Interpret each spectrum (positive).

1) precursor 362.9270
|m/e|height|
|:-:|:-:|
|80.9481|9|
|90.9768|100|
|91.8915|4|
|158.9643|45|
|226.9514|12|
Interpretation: Likely inorganic or metal-containing ion. Elutes at 5.1 min.

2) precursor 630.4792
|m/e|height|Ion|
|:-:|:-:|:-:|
|57.0341|6|C3H5O+|
|57.0604|5||
|57.0704|10|C4H9+|
|59.0496|100|C3H7O+|
|84.0442|6||
|86.0507|5||
|89.0598|32|C4H9O2+|
|97.8864|7||
|99.0897|7||
|103.0755|29|C5H11O2+|
|133.0866|8|C6H13O3+|
|138.8242|6||
|145.1231|8|C8H17O2+|
|159.1387|25|C9H19O2+|
|267.7481|6||
|272.0120|6||
|342.7278|6||
|399.6960|6||
|410.2889|7||
|468.1713|6||
|474.5426|6||
Interpretation: Ion C31H68NO11+, likely [M+NH4]+ of C31H64O11; structure open. Class: Organooxygen compounds. Elutes at 5.2 min.

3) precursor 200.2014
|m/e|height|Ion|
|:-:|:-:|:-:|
|58.0656|4||
|80.9479|7||
|85.9117|4||
|86.0966|38|C5H12N+ (C7H14O lost)|
|90.9768|7||
|99.0797|3||
|100.1121|8|C6H14N+ (C6H12O lost)|
|103.9699|4||
|114.1155|13||
|115.9795|8||
|116.1072|6|C6H14NO+ (C6H12 lost)|
|118.8422|4||
|128.1437|100|C8H18N+ (C4H8O lost)|
|128.9511|15||
|131.9747|34||
|141.1390|7||
|149.9850|11||
|159.9694|11||
|170.1778|12||
|172.0759|15||
|177.9800|12||
|200.2014|74|precursor|
Interpretation: Tentative composition C12H26NO+. Elutes at 5.2 min.

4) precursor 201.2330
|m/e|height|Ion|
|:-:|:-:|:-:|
|80.9482|3||
|86.0965|32|C5H12N+ (C7H17N lost)|
|100.1122|5|C6H14N+ (C6H15N lost)|
|114.1154|14||
|115.9796|9||
|124.8626|3||
|128.1437|100|C8H18N+ (C4H11N lost)|
|129.1471|9||
|131.9746|28||
|149.9850|5||
|159.9693|10||
|177.9800|7||
|201.2330|12|precursor|
Interpretation: Ion C12H29N2+, likely [M+H]+ of C12H28N2; structure open. Elutes at 5.2 min.
Structure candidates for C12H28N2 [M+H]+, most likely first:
  N,N,N',N'-tetraethylbutane-1,4-diamine, CCN(CC)CCCCN(CC)CC, p=0.13
  none of these, p=0.87

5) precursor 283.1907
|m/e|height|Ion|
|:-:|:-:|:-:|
|55.0547|6|C4H7+|
|57.0704|13|C4H9+|
|60.0450|9||
|69.0704|13|C5H9+|
|80.9481|46||
|83.0858|15|C6H11+|
|90.9768|12||
|91.8904|12||
|91.8929|7||
|95.0857|9|C7H11+ (C9H16O4 lost)|
|109.1014|28|C8H13+ (C8H14O4 lost)|
|125.0964|6|C8H13O+ (C8H14O3 lost)|
|135.0808|7|C9H11O+ (C7H16O3 lost)|
|137.0965|9|C9H13O+ (C7H14O3 lost)|
|139.0758|10|C8H11O2+ (C8H16O2 lost)|
|149.1330|16|C11H17+ (C5H10O4 lost)|
|151.1119|6|C10H15O+ (C6H12O3 lost)|
|151.1484|11|C11H19+ (C5H8O4 lost)|
|167.1435|8|C11H19O+ (C5H8O3 lost)|
|195.1386|100|C12H19O2+ (C4H8O2 lost)|
|240.2688|13||
|283.1913|11|precursor|
Interpretation: Ion C16H27O4+, likely [M+H]+ of C16H26O4; structure open. Elutes at 5.2 min.

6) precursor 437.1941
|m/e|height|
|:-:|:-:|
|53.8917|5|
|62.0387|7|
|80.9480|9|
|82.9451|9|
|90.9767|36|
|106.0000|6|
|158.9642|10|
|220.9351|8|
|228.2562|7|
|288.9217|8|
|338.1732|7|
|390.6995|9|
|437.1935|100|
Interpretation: Tentative composition C24H30NaO6+. This scan alone may not settle the call. Elutes at 5.2 min.

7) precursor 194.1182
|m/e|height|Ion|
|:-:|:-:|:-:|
|58.0657|17|C3H8N+ (C8H8O2 lost)|
|83.9300|3||
|89.0599|12||
|107.0105|2||
|107.0857|3|C8H11+ (C3H5NO2 lost)|
|112.0065|3||
|113.9638|3||
|123.9703|2||
|125.9647|2||
|126.9726|3||
|130.0172|15||
|131.9509|4||
|131.9750|2||
|133.0861|2||
|135.0444|49|C8H7O2+ (C3H9N lost)|
|135.1173|16|C10H15+ (CHNO2 lost)|
|136.0479|3||
|136.1204|3||
|140.9514|2||
|149.9618|6||
|172.9778|6||
|194.1182|100|precursor|
Interpretation: The ion is C11H16NO2+. This scan alone may not settle the call. Elutes at 5.3 min.
Structure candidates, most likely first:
  (3-carboxyphenyl)methyl-trimethylazanium, C[N+](C)(C)Cc1cccc(C(=O)O)c1 as [M]+, p=0.18
  (4-carboxyphenyl)methyl-trimethylazanium, C[N+](C)(C)Cc1ccc(C(=O)O)cc1 as [M]+, p=0.14
  1,3-Benzodioxolylbutanamine, CCC(N)Cc1ccc2c(c1)OCO2 as [M+H]+, p=0.09
  none of these, p=0.59

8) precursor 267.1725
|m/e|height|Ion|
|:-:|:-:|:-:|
|55.0548|4|C4H7+|
|57.0703|6|C4H9+|
|60.0449|4||
|69.0702|11|C5H9+ (C7H19O4P lost)|
|69.9074|3||
|80.9480|8||
|83.0857|9|C6H11+ (C6H17O4P lost)|
|90.9739|3||
|90.9768|15||
|91.8902|6||
|91.8926|5||
|97.1013|9|C7H13+ (C5H15O4P lost)|
|98.9843|100|H4O4P+ (C12H24 lost)|
|108.9076|3||
|132.9871|4||
|158.9642|7||
|183.0920|10||
|189.9148|4||
|226.2533|7||
|241.8906|4||
|242.8248|4||
Interpretation: [M+H]+ of C12H27O4P; best candidate, uncertain: Tributyl phosphate, CCCCOP(=O)(OCCCC)OCCCC. Class: Organic phosphoric acids and derivatives. Elutes at 5.3 min.
Structure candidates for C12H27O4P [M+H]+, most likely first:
  Tributyl phosphate, CCCCOP(=O)(OCCCC)OCCCC, p=0.60
  Triisobutyl phosphate, CC(C)COP(=O)(OCC(C)C)OCC(C)C, p=0.06
  none of these, p=0.34

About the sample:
Sample origin: Homo sapiens
MS platform: Q Exactive
Material: serum
Data set: U19 T1000 Serum Untargeted Metabolomics
Repository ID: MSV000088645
